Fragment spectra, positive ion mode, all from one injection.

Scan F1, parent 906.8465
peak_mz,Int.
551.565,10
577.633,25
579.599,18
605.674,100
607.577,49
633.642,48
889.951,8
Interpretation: Tentative composition C57H112NO6+. A better scan would help confirm this. Retention time: 29.4 min.

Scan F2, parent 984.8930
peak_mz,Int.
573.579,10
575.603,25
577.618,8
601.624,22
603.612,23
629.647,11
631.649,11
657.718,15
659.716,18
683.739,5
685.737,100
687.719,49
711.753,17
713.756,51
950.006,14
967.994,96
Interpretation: Tentative composition C63H118NO6+. Retention time: 29.5 min.

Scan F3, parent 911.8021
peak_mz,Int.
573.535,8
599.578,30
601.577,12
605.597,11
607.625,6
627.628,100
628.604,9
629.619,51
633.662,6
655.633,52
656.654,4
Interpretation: Likely formula C57H108O6 ([M+Na]+, ion C57H108NaO6+). Likely class: Glycerolipids. A better scan would help confirm this. Retention time: 29.5 min.
Peak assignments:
m/z 599.578 C41H75O2+
m/z 601.577 C37H77O5+
m/z 627.628 C40H83O4+
m/z 629.619 C41H82NaO2+

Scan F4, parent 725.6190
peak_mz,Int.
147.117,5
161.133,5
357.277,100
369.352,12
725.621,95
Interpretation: Tentatively the lipid CE 22:3 (C49H82O2, [M+Na]+). Retention time: 29.5 min.
Peak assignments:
m/z 147.117 C11H15+
m/z 161.133 C12H17+
m/z 357.277 C22H38NaO2+
m/z 369.352 C27H45+
m/z 725.621 C49H82NaO2+ precursor

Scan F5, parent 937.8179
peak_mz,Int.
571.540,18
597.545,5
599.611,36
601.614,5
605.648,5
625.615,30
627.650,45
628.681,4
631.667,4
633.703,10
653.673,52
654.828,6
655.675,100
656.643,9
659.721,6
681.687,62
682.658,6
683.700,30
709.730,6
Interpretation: Likely formula C59H110O6 ([M+Na]+, ion C59H110NaO6+). Likely class: Glycerolipids. A better scan would help confirm this. Retention time: 29.5 min.
Peak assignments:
m/z 571.540 C37H72NaO2+
m/z 597.545 C37H73O5+
m/z 625.615 C40H81O4+
m/z 655.675 C46H87O+
m/z 681.687 C46H90NaO+

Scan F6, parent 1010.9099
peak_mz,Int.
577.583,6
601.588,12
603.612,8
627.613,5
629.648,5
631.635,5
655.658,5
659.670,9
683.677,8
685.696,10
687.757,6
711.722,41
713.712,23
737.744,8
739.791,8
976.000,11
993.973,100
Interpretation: The ion is C65H120NO6+. A better scan would help confirm this. Some main peaks are unassigned, so the spectrum may be mixed. Retention time: 29.5 min.

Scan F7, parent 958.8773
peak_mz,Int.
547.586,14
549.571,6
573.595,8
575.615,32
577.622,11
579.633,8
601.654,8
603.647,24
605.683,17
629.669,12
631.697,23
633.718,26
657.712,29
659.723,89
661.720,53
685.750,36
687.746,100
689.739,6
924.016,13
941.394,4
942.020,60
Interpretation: Tentative composition C61H116NO6+. Retention time: 29.6 min.

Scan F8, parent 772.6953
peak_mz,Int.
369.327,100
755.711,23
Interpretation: Tentative composition C53H90NO2+. A better scan would help confirm this. Some main peaks are unassigned, so the spectrum may be mixed. Retention time: 29.7 min.

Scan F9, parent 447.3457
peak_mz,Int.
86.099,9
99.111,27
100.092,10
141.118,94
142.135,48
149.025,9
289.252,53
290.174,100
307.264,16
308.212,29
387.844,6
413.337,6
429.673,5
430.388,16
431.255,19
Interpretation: Tentative composition C28H47O4+. Some main peaks are unassigned, so the spectrum may be mixed. Retention time: 29.9 min.

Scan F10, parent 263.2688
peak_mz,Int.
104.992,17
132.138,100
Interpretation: Tentative composition C14H35N2O2+. Retention time: 29.9 min.
Peak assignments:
m/z 132.138 C7H18NO+

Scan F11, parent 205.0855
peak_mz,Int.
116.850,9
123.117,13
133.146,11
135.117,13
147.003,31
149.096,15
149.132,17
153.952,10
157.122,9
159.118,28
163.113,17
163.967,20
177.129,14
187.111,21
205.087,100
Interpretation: Tentative composition C12H13O3+. A better scan would help confirm this. Retention time: 29.9 min.

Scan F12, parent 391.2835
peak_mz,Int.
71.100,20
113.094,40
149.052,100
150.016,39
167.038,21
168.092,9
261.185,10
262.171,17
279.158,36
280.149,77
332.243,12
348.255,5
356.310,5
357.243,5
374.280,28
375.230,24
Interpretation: Tentative composition C24H39O4+. Some main peaks are unassigned, so the spectrum may be mixed. Retention time: 29.9 min.

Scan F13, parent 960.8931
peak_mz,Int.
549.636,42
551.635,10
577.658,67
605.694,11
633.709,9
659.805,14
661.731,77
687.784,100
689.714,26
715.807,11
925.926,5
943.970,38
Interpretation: Tentative composition C61H118NO6+. Retention time: 30.0 min.

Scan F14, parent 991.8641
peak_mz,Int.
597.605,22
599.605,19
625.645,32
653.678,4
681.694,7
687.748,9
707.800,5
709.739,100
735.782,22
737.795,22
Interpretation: The ion is C63H116NaO6+. A better scan would help confirm this. Retention time: 30.1 min.

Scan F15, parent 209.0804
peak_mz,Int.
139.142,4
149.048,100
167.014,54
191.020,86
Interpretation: Probably not a sample metabolite as such: calcium adduct ion, CaC5H17N2O4+. A better scan would help confirm this. Retention time: 30.1 min.

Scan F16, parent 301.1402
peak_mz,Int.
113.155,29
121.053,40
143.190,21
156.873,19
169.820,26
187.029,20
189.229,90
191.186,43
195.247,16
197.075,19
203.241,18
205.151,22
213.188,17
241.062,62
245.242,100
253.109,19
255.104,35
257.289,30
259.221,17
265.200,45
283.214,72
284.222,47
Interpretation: The ion is C16H22NaO4+. This ion alone may not settle the call. Some main peaks are unassigned, so the spectrum may be mixed. Retention time: 30.4 min.

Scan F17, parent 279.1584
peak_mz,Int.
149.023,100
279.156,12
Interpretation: Likely formula C16H22O4 ([M+H]+, ion C16H23O4+). Likely class: Benzene and substituted derivatives. Retention time: 30.4 min.
Peak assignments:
m/z 149.023 C8H5O3+
m/z 279.156 C16H23O4+ precursor
Possible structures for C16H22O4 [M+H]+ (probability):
Diisobutyl phthalate, CC(C)COC(=O)c1ccccc1C(=O)OCC(C)C (27%)
Dibutyl phthalate, CCCCOC(=O)c1ccccc1C(=O)OCCCC (8%)
Octyl hydrogen phthalate, CCCCCCCCOC(=O)c1ccccc1C(=O)O (7%)
not listed (58%)

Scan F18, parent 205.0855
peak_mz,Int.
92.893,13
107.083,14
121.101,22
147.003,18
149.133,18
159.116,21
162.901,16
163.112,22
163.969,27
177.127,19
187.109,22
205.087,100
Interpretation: Tentative composition C12H13O3+. A better scan would help confirm this. Retention time: 30.4 min.

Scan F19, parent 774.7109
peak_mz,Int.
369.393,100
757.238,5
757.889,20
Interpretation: Tentative composition C53H92NO2+. A better scan would help confirm this. Some main peaks are unassigned, so the spectrum may be mixed. Retention time: 30.4 min.

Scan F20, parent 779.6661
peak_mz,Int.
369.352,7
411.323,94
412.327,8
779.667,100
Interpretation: Tentatively the lipid CE 26:4 (C53H88O2, [M+Na]+). This ion alone may not settle the call. Retention time: 30.4 min.
Peak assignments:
m/z 369.352 C27H45+
m/z 411.323 C26H44NaO2+
m/z 779.667 C53H88NaO2+ precursor

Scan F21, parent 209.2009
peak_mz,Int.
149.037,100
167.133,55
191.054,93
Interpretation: Reads as siloxane background ion. A better scan would help confirm this. Retention time: 30.4 min.

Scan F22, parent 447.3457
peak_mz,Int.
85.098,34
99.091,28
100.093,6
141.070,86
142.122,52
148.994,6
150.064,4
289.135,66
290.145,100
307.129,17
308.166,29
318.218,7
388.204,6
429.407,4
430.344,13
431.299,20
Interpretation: Tentative composition C28H47O4+. Some main peaks are unassigned, so the spectrum may be mixed. Retention time: 30.5 min.

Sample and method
Species: Homo sapiens
Instrument: LTQ Orbitrap Velos
Treatment: mock infection (no virus)
Extract: chloroform/methanol lipid phase (MPLEx)
Time: 72 h
Method: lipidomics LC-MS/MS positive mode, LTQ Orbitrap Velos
Material: hepatocarcinoma cell line cells
Study: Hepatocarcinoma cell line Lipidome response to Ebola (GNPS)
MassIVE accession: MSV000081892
